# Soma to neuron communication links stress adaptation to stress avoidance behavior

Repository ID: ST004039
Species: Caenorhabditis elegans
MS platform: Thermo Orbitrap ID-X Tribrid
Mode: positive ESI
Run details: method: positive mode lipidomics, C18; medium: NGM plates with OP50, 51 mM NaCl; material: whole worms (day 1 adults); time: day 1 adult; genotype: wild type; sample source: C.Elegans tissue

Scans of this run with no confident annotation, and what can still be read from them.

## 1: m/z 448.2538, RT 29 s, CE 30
peak 50.019 16
peak 88.112 100 C5H14N+
peak 99.044 19 C5H7O2+
peak 113.060 18 C6H9O2+
peak 123.081 20 C8H11O+
peak 147.057 16
peak 213.838 16
peak 230.781 15
peak 318.684 16
peak 355.350 17
Best ion formula, uncertain: C21H38NO9+. This ion alone may not settle the call. The spectrum may be mixed.

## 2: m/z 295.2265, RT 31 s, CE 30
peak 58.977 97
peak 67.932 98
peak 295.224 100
Best ion formula, uncertain: C18H31O3+. A better scan would help confirm this. The spectrum may be mixed.

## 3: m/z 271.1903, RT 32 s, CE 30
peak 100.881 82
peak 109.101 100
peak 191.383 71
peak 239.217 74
Best ion formula, uncertain: C15H27O4+. Much of the strong signal is not assigned to this ion. The spectrum may be mixed.

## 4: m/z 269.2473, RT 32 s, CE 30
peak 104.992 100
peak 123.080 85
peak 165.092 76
Best ion formula, uncertain: C17H33O2+. A better scan would help confirm this. The spectrum may be mixed.

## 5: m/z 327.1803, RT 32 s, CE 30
peak 115.074 100 C6H11O2+
peak 128.155 94
peak 140.973 91
peak 215.040 95
Best ion formula, uncertain: C17H27O6+. A better scan would help confirm this. The spectrum may be mixed.

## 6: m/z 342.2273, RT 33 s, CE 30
peak 71.037 24
peak 88.112 100 C5H14N+
peak 165.090 26 C10H13O2+
peak 230.113 24
Best ion formula, uncertain: C18H32NO5+. The spectrum may be mixed.
Structure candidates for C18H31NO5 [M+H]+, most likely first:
- CCOC(=O)C1OC1C(=O)CC(CC(C)C)C(=O)NCCC(C)C 0.28
- none of these 0.72

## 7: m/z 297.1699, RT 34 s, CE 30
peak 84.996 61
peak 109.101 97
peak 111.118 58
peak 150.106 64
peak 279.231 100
Best ion formula, uncertain: C16H25O5+. The call may need more than this one scan. Much of the strong signal is not assigned to this ion. The spectrum may be mixed.

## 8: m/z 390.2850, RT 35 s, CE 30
peak 88.112 100 C5H14N+
peak 97.065 71 C6H9O+
peak 99.044 92 C5H7O2+
peak 111.091 57
peak 149.023 66 C8H5O3+
peak 169.086 83 C9H13O3+
peak 225.215 55
Best ion formula, uncertain: C20H40NO6+. The spectrum may be mixed.

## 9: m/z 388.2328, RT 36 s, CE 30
peak 88.112 100 C5H14N+
peak 89.060 41 C4H9O2+
peak 95.086 21 C7H11+
peak 95.922 18
peak 109.065 19 C7H9O+
peak 123.081 21 C8H11O+
peak 133.086 49 C6H13O3+
peak 168.178 17
peak 169.085 28 C9H13O3+
peak 181.155 19
peak 364.128 18
Best ion formula, uncertain: C19H34NO7+. A better scan would help confirm this. The spectrum may be mixed.

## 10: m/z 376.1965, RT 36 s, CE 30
peak 73.031 36
peak 88.112 100
peak 97.064 72 C6H9O+
peak 97.987 38
peak 99.044 97 C5H7O2+
peak 101.060 38 C5H9O2+
peak 111.043 39 C6H7O2+
peak 113.060 56 C6H9O2+
peak 117.111 41
peak 123.080 45 C8H11O+
peak 342.061 38
Best ion formula, uncertain: C17H30NO8+. The spectrum may be mixed.

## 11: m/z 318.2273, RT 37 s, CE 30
peak 95.085 25 C7H11+
peak 97.065 91 C6H9O+
peak 99.044 100 C5H7O2+
peak 101.059 48 C5H9O2+
peak 113.060 45 C6H9O2+
peak 115.075 54 C6H11O2+
peak 123.080 38 C8H11O+
peak 157.086 46 C8H13O3+
peak 241.914 17
Best ion formula, uncertain: C16H32NO5+. The spectrum may be mixed.

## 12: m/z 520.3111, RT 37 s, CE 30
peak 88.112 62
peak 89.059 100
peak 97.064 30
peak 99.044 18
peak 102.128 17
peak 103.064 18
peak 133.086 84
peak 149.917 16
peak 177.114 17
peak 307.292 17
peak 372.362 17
Formula candidates: C25H46NO10+, score 0.72. If C25H46NO10+: main product ions: 133.086 C6H13O3+, 99.044 C5H7O2+, 97.064 C6H9O+, 89.059 C4H9O2+. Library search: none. The spectrum may be mixed.

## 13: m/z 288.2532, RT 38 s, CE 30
peak 88.076 38 C4H10NO+
peak 88.112 22 C5H14N+
peak 99.044 34 C5H7O2+
peak 106.086 100 C4H12NO2+
peak 111.080 21 C7H11O+
peak 116.070 19 C5H10NO2+
peak 128.070 21 C6H10NO2+
peak 145.050 24
peak 157.097 29
peak 187.107 24
peak 189.076 22
peak 198.124 25
peak 227.200 33 C14H27O2+
[M+H]+ of C16H33NO3; a weak lead is Lauryl diethanolamide, CCCCCCCCCCCC(=O)N(CCO)CCO or something close to it. The spectrum may be mixed.
Structure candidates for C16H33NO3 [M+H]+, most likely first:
- Lauryl diethanolamide, CCCCCCCCCCCC(=O)N(CCO)CCO 0.43
- none of these 0.57

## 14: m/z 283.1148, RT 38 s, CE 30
peak 59.049 11 C3H7O+
peak 89.060 100 C4H9O2+
peak 99.044 4
peak 103.075 11 C5H11O2+
peak 109.100 4 C8H13+
peak 123.081 6 C8H11O+
peak 128.070 23
peak 133.086 43 C6H13O3+
peak 136.936 4
peak 137.096 4 C9H13O+
peak 147.102 7
peak 152.057 26
peak 177.112 8 C8H17O4+
peak 252.134 6
peak 283.117 4 C12H20NaO6+ precursor
Best ion formula, uncertain: C12H20NaO6+. This ion alone may not settle the call. The spectrum may be mixed.

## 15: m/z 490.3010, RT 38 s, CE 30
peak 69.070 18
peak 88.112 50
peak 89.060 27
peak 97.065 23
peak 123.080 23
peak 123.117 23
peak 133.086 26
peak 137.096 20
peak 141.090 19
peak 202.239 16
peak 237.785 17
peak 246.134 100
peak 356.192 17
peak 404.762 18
Small ions: 141.090 C8H13O2+, 137.096 C9H13O+, 133.086 C6H13O3+, 123.117 C9H15+, 123.080 C8H11O+, 97.065 C6H9O+, 89.060 C4H9O2+, 88.112 C5H14N+, 69.070 C5H9+. Possible markers: 133.086 (polyethylene glycol unit), 89.060 (polyethylene glycol unit). No confident formula. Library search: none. The spectrum may be mixed.

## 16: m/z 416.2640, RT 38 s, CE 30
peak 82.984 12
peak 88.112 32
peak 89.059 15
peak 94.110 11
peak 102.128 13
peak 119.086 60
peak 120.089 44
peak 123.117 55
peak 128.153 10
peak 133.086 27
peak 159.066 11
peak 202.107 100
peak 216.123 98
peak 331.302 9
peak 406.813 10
Formula candidates: C21H38NO7+, score 0.89. If C21H38NO7+: main product ions: 216.123 C10H18NO4+, 202.107 C9H16NO4+, 159.066 C7H11O4+, 133.086 C6H13O3+, 123.117 C9H15+, 119.086 C9H11+, 89.059 C4H9O2+. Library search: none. The spectrum may be mixed.

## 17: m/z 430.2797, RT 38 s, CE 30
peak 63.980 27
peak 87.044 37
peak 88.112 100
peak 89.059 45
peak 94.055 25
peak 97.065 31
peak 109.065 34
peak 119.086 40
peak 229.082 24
Formula candidates: C22H40NO7+, score 0.75. If C22H40NO7+: assigned ions: 119.086 C9H11+, 109.065 C7H9O+, 97.065 C6H9O+, 89.059 C4H9O2+, 87.044 C4H7O2+. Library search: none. The spectrum may be mixed.

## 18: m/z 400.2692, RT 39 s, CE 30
peak 57.026 9
peak 82.020 9
peak 88.112 15 C5H14N+
peak 97.065 10 C6H9O+
peak 120.044 100 C7H6NO+
peak 121.048 41
peak 128.070 19 C6H10NO2+
peak 133.087 12
peak 227.091 14 C11H15O5+
peak 387.477 11
Best ion formula, uncertain: C21H38NO6+. A better scan would help confirm this. The spectrum may be mixed.

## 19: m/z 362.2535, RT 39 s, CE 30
peak 50.996 28
peak 57.034 33 C3H5O+
peak 69.034 54 C4H5O+
peak 69.069 26 C5H9+
peak 79.099 27
peak 88.112 26 C5H14N+
peak 97.065 88 C6H9O+
peak 99.044 100 C5H7O2+
peak 101.060 41 C5H9O2+
peak 111.081 39 C7H11O+
peak 113.060 56 C6H9O2+
peak 120.972 23
peak 123.080 38 C8H11O+
peak 131.071 32 C6H11O3+
peak 156.103 34
peak 226.087 38
peak 233.130 25
peak 345.183 27
Best ion formula, uncertain: C18H36NO6+. The spectrum may be mixed.

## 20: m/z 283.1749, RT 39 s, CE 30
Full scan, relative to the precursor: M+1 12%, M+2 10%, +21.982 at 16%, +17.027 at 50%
peak 52.067 3
peak 59.049 19 C3H7O+
peak 83.114 3
peak 89.060 100 C4H9O2+
peak 95.086 3
peak 103.075 47 C5H11O2+
peak 109.101 4 C8H13+
peak 113.059 3
peak 123.081 4
peak 128.070 33
peak 133.086 48 C6H13O3+
peak 147.101 16 C7H15O3+
peak 152.056 37
peak 177.112 7 C8H17O4+
peak 179.108 3
peak 219.175 3
peak 225.239 3
peak 247.170 4
peak 252.135 10
peak 267.181 5
[M+H]+ of C12H26O7; best candidate, uncertain: Hexaethylene glycol, OCCOCCOCCOCCOCCOCCO.
Structure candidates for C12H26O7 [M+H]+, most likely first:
- Hexaethylene glycol, OCCOCCOCCOCCOCCOCCO 0.69
- COCCOCCOCCOCCOCCOCO 0.12
- none of these 0.19

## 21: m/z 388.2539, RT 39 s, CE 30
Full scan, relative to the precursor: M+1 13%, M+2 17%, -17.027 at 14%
peak 62.947 3
peak 66.064 3
peak 79.083 2
peak 87.044 6 C4H7O2+
peak 88.112 13
peak 89.060 100 C4H9O2+
peak 133.086 96 C6H13O3+
peak 159.082 2
peak 174.112 5 C8H16NO3+
peak 177.111 26 C8H17O4+
peak 227.091 3
peak 327.203 4
peak 371.228 12
[M+NH4]+ of C16H34O9, probably Octaethylene glycol, OCCOCCOCCOCCOCCOCCOCCOCCO.
Structure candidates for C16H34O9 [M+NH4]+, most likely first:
- Octaethylene glycol, OCCOCCOCCOCCOCCOCCOCCOCCO 0.90
- none of these 0.10

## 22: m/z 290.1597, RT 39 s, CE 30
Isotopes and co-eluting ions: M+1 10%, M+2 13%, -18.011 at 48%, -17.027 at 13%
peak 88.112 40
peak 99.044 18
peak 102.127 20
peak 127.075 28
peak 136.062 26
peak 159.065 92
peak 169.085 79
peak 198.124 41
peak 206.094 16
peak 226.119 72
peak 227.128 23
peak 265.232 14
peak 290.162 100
Formula candidates: C13H24NO6+, score 0.83. The first would be C13H23NO6 as [M+H]+. If C13H24NO6+: fragments: 227.128 C12H19O4+, 169.085 C9H13O3+, 159.065 C7H11O4+, 127.075 C7H11O2+, 102.127 C6H16N+, 99.044 C5H7O2+, 88.112 C5H14N+. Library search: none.
